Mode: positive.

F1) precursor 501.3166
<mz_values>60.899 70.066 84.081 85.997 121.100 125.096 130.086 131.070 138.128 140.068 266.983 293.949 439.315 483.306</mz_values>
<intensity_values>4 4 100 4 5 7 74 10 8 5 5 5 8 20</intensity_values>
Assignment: Precursor loses H2O to 483.306. Ranked ion formulas (unconfirmed): C25H45N2O8+ (score 0.82, explains 78%). The first would be C25H44N2O8 as [M+H]+. If C25H45N2O8+: main product ions: 483.306 C25H43N2O7+, 439.315 C24H43N2O5+, 138.128 C9H16N+, 131.070 C6H11O3+, 130.086 C6H12NO2+, 125.096 C8H13O+, 121.100 C9H13+, 84.081 C5H10N+. tR 3.6 min.

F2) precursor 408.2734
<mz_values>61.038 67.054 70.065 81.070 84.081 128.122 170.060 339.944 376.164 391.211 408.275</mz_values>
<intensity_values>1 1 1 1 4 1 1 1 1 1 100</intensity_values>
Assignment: Ion formula probably C23H38NO5+. Confidence 0.81. tR 3.6 min.
Ranked candidates for C23H37NO5 [M+H]+: 0.22 CCCCCC(O)CC(CCc1ccc(O)c(OC2CCNCC2)c1)OC(C)=O | 0.78 none of these
Assigned peaks: 67.054 C5H7+ | 70.065 C4H8N+ | 81.070 C6H9+ | 84.081 C5H10N+ | 170.060 C11H8NO+ | 408.275 precursor

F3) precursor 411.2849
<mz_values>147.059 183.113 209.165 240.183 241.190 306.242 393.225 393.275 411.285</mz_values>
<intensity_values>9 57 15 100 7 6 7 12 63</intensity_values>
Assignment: Ion formula probably C22H39N2O5+. This scan alone may not settle the call. Confidence 0.70. tR 3.6 min.
Assigned peaks: 183.113 C9H15N2O2+ | 209.165 C12H21N2O+ | 306.242 C19H32NO2+ | 393.275 C22H37N2O4+ (loss of H2O) | 411.285 precursor

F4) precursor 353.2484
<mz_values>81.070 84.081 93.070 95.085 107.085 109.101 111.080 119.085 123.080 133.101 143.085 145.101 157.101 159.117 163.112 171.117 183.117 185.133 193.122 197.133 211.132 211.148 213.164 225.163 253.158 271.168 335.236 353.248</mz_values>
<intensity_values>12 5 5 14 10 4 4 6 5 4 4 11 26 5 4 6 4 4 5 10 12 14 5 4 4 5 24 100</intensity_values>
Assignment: Fragments with one fitting formula: 171.117 C13H15+, 163.112 C11H15O+, 159.117 C12H15+, 157.101 C12H13+, 145.101 C11H13+, 143.085 C11H11+, 133.101 C10H13+, 123.080 C8H11O+, 119.085 C9H11+, 111.080 C7H11O+, 109.101 C8H13+, 107.085 C8H11+, 95.085 C7H11+, 93.070 C7H9+, 84.081 C5H10N+, 81.070 C6H9+. tR 3.7 min.

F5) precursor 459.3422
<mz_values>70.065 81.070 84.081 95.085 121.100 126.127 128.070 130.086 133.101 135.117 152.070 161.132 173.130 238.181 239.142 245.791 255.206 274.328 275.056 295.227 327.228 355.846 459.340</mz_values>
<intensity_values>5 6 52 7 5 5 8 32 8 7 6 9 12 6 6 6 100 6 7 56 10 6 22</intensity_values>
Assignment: C24H47N2O6+; most likely C24H46N2O6 as [M+H]+. No structure assigned. Likely class: Carboxylic acids and derivatives. Confidence 0.72. tR 3.7 min.
Assigned peaks: 70.065 C4H8N+ | 81.070 C6H9+ | 84.081 C5H10N+ | 95.085 C7H11+ | 121.100 C9H13+ | 126.127 C8H16N+ | 128.070 C6H10NO2+ | 130.086 C6H12NO2+ | 133.101 C10H13+ | 135.117 C10H15+ | 152.070 C8H10NO2+ | 161.132 C12H17+ | 238.181 C14H24NO2+ | 239.142 C17H19O+ | 255.206 C14H27N2O2+ | 295.227 C18H31O3+ | 327.228 C17H31N2O4+ | 459.340 precursor

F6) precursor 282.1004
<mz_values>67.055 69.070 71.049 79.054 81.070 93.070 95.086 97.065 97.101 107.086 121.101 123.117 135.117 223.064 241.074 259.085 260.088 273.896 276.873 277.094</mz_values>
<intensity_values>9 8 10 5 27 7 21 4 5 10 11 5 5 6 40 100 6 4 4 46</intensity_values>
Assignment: Likely metal adduct ion. This scan alone may not settle the call. Confidence 0.74. tR 3.7 min.

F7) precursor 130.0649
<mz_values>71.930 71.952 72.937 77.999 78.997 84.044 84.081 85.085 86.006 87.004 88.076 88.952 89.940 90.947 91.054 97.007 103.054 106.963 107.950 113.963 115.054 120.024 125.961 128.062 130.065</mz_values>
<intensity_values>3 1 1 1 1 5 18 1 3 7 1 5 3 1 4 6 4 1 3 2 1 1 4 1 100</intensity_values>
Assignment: Ion formula probably C9H8N+. tR 3.8 min.

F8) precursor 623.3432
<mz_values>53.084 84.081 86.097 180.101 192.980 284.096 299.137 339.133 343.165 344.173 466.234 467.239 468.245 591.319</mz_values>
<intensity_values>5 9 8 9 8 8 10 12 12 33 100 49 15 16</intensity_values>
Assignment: Precursor loses CH4O to 591.319. Fragments with one fitting formula: 86.097 C5H12N+, 84.081 C5H10N+. tR 3.8 min.

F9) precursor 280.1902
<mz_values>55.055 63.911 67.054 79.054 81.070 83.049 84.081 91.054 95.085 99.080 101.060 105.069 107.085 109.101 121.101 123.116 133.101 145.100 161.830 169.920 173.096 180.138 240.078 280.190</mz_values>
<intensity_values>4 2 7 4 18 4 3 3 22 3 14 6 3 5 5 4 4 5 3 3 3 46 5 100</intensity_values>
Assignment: Ion formula probably C16H26NO3+. Confidence 0.78. tR 3.8 min.
Assigned peaks: 55.055 C4H7+ | 67.054 C5H7+ | 79.054 C6H7+ | 81.070 C6H9+ | 83.049 C5H7O+ | 84.081 C5H10N+ | 91.054 C7H7+ | 95.085 C7H11+ | 99.080 C6H11O+ | 101.060 C5H9O2+ | 105.069 C8H9+ | 107.085 C8H11+ | 109.101 C8H13+ | 121.101 C9H13+ | 123.116 C9H15+ | 133.101 C10H13+ | 145.100 C11H13+ | 180.138 C11H18NO+ | 280.190 precursor

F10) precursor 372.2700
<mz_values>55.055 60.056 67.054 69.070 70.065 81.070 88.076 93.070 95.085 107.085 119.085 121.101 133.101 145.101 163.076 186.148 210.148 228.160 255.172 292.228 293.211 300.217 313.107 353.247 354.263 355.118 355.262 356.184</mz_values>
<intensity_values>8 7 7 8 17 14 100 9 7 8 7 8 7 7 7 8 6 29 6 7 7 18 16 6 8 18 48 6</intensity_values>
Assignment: Fragments with one fitting formula: 145.101 C11H13+, 133.101 C10H13+, 121.101 C9H13+, 119.085 C9H11+, 107.085 C8H11+, 95.085 C7H11+, 93.070 C7H9+, 88.076 C4H10NO+, 81.070 C6H9+, 70.065 C4H8N+, 69.070 C5H9+, 67.054 C5H7+, 55.055 C4H7+. tR 3.8 min.

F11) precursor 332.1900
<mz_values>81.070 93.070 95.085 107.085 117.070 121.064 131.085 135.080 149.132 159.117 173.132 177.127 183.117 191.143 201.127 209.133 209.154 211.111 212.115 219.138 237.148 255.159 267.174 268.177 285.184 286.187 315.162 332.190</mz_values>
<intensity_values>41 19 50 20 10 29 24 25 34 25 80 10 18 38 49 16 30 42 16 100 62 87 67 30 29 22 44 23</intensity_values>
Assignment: Ion formula probably C16H30NO4S+. This scan alone may not settle the call. Confidence 0.79. tR 3.8 min.
Assigned peaks: 81.070 C6H9+ | 93.070 C7H9+ | 95.085 C7H11+ | 107.085 C8H11+ | 117.070 C9H9+ | 121.064 C8H9O+ | 131.085 C10H11+ | 135.080 C9H11O+ | 149.132 C11H17+ | 159.117 C12H15+ | 173.132 C13H17+ | 177.127 C12H17O+ | 183.117 C14H15+ | 191.143 C13H19O+ | 201.127 C14H17O+ | 209.154 C13H21O2+ | 219.138 C14H19O2+ | 237.148 C14H21O3+ (loss of C2H9NOS) | 255.159 C14H23O4+ (loss of C2H7NS) | 315.162 C16H27O4S+ (loss of NH3) | 332.190 precursor

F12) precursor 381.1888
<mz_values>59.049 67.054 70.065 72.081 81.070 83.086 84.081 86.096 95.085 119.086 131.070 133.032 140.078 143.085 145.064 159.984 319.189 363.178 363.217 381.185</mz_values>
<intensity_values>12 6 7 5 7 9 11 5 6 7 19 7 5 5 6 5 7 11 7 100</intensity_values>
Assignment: Precursor loses H2O to 363.178. Fragments with one fitting formula: 143.085 C11H11+, 119.086 C9H11+, 95.085 C7H11+, 86.096 C5H12N+, 84.081 C5H10N+, 83.086 C6H11+, 81.070 C6H9+, 72.081 C4H10N+, 70.065 C4H8N+, 67.054 C5H7+, 59.049 C3H7O+. tR 3.8 min.

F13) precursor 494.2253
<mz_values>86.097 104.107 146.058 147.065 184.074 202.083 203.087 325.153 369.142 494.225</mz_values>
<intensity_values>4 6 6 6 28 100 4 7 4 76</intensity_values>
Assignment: Fragments with one fitting formula: 104.107 C5H14NO+. Ranked ion formulas (unconfirmed): C25H33N3NaO6+ (score 0.17, explains 95%). tR 3.8 min.

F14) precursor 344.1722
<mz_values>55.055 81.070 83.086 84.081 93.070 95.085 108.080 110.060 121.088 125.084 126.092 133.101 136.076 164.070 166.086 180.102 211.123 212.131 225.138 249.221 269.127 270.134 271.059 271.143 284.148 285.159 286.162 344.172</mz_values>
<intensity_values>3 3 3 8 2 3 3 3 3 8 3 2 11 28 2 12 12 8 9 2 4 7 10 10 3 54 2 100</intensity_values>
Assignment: Precursor loses C5H8O4 to 212.131. Fragments with one fitting formula: 136.076 C8H10NO+, 108.080 C7H10N+, 84.081 C5H10N+, 83.086 C6H11+, 81.070 C6H9+. tR 3.9 min.

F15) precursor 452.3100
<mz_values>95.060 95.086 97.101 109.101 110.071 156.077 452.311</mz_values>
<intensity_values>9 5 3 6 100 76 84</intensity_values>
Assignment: Ion formula probably C24H42N3O5+. Another ion of the same compound would help confirm this. Confidence 0.52. tR 3.9 min.
Assigned peaks: 95.060 C5H7N2+ | 95.086 C7H11+ | 109.101 C8H13+ | 110.071 C5H8N3+ | 156.077 C6H10N3O2+ | 452.311 precursor

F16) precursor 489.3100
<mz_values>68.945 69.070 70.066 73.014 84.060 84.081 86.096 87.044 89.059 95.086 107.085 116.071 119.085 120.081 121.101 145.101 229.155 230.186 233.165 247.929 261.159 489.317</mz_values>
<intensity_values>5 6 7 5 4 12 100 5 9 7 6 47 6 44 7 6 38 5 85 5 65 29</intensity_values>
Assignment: Fragments with one fitting formula: 145.101 C11H13+, 121.101 C9H13+, 120.081 C8H10N+, 119.085 C9H11+, 116.071 C5H10NO2+, 107.085 C8H11+, 95.086 C7H11+, 89.059 C4H9O2+, 87.044 C4H7O2+, 86.096 C5H12N+, 84.081 C5H10N+, 70.066 C4H8N+, 69.070 C5H9+. Ranked ion formulas (unconfirmed): C31H41N2O3+ (score 0.49, explains 89%). tR 3.9 min.

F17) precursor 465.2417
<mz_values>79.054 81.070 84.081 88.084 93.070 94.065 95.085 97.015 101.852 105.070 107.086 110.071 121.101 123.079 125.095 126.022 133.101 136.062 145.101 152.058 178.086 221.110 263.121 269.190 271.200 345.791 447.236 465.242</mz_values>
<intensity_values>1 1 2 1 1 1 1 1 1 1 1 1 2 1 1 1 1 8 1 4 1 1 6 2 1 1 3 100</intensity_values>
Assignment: Fragments with one fitting formula: 145.101 C11H13+, 136.062 C5H6N5+, 133.101 C10H13+, 121.101 C9H13+, 110.071 C5H8N3+, 107.086 C8H11+, 105.070 C8H9+, 95.085 C7H11+, 94.065 C6H8N+, 93.070 C7H9+, 84.081 C5H10N+, 81.070 C6H9+, 79.054 C6H7+. tR 3.9 min.

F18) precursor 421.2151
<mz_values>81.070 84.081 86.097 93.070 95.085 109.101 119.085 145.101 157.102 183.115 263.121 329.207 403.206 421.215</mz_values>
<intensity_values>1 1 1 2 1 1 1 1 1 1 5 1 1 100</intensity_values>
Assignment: Ion formula probably C22H33N2O4S+. Confidence 0.54. tR 3.9 min.
Ranked candidates for C22H32N2O4S [M+H]+: 0.10 CCOc1ccc(NC(=O)CC(C2CC2)C2CC2)cc1S(=O)(=O)N1CCCCC1 | 0.90 none of these
Assigned peaks: 81.070 C6H9+ | 84.081 C5H10N+ | 86.097 C5H12N+ | 93.070 C7H9+ | 95.085 C7H11+ | 109.101 C8H13+ | 119.085 C9H11+ | 145.101 C11H13+ | 157.102 C12H13+ | 263.121 C14H19N2OS+ | 403.206 C22H31N2O3S+ (loss of H2O) | 421.215 precursor

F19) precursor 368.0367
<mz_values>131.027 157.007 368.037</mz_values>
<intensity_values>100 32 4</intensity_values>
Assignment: [M+H]+ of C14H13N3O5S2, probably 5'-hydroxymethyl-5'-desmethylmeloxicam, CN1C(C(=O)Nc2ncc(CO)s2)=C(O)c2ccccc2S1(=O)=O. Likely class: Benzothiazines. Confidence 0.70. tR 4.0 min.
Ranked candidates for C14H13N3O5S2 [M+H]+: 0.70 5'-hydroxymethyl-5'-desmethylmeloxicam, CN1C(C(=O)Nc2ncc(CO)s2)=C(O)c2ccccc2S1(=O)=O | 0.04 Cc1cnc(N(O)C(=O)C2=C(O)c3ccccc3S(=O)(=O)N2C)s1 | 0.26 none of these
Assigned peaks: 131.027 C4H7N2OS+ from *Nc1ncc(CO)s1 | 157.007 C5H5N2O2S+ from *C(=O)Nc1ncc(CO)s1 | 368.037 precursor

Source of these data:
Source: Mus musculus
Instrument: Q Exactive
Study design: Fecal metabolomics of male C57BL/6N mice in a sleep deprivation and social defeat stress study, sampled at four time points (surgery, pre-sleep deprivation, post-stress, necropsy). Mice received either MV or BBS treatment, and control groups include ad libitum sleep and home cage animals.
Latitude and longitude as deposited: 42.06 N, 87.67 W
Extract: methanol-water (1:1)
Sleep: ad libitum
Strain: C57BL/6N
Treatment: MV
Time: surgery
Method: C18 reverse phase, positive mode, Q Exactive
Material: stool
Title: ONR Primary - Stool
